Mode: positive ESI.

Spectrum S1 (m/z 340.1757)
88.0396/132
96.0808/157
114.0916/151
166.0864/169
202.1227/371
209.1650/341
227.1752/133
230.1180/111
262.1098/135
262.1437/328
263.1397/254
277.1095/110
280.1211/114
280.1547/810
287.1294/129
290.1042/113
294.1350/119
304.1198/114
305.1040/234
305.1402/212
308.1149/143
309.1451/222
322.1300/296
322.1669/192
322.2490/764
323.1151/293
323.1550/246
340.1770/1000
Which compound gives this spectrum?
Likely formula C17H25NO6 ([M+H]+, ion C17H26NO6+). RT 4.4 min.

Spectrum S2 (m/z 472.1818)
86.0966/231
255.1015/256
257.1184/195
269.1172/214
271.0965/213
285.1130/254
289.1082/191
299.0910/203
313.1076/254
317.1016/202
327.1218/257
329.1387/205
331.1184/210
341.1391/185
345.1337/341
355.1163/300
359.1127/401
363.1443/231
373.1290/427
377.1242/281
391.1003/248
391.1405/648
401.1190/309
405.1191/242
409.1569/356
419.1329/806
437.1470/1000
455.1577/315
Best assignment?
Ion formula C21H30NO11+; adduct and structure open. RT 4.5 min.
Peak assignments: 255.1015 C16H15O3+; 257.1184 C16H17O3+; 289.1082 C16H17O5+; 313.1076 C18H17O5+; 329.1387 C19H21O5+; 331.1184 C18H19O6+; 341.1391 C20H21O5+; 345.1337 C19H21O6+; 359.1127 C19H19O7+; 363.1443 C19H23O7+; 373.1290 C20H21O7+; 377.1242 C19H21O8+; 405.1191 C20H21O9+; 419.1329 C21H23O9+

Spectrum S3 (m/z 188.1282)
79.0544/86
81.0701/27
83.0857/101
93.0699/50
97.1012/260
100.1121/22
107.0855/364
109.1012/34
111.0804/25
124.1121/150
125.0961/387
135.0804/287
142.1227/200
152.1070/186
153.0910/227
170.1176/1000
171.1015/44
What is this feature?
[M+H]+ of C9H17NO3; best candidate, uncertain: 9-amino-9-oxononanoic acid, NC(=O)CCCCCCCC(=O)O. Class: Fatty Acyls. RT 4.5 min.
Peak assignments: 79.0544 C6H7+; 83.0857 C6H11+; 93.0699 C7H9+; 97.1012 C7H13+; 107.0855 C8H11+; 124.1121 C8H14N+; 125.0961 C8H13O+; 135.0804 C9H11O+; 142.1227 C8H16NO+; 152.1070 C9H14NO+; 153.0910 C9H13O2+; 170.1176 C9H16NO2+; 171.1015 C9H15O3+
Ranked candidates for C9H17NO3 [M+H]+: 9-amino-9-oxononanoic acid, NC(=O)CCCCCCCC(=O)O: 0.53; 8-amino-7-oxononanoic acid, CC(N)C(=O)CCCCCC(=O)O: 0.07; 8-amino-2-methyl-8-oxooctanoic acid, CC(CCCCCC(N)=O)C(=O)O: 0.05; something else: 0.35

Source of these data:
Source given for the study: environmental samples
Method: laboratory 1
Material: algae extract 5% in marine DOM
Extract: PPL solid-phase extraction
Project: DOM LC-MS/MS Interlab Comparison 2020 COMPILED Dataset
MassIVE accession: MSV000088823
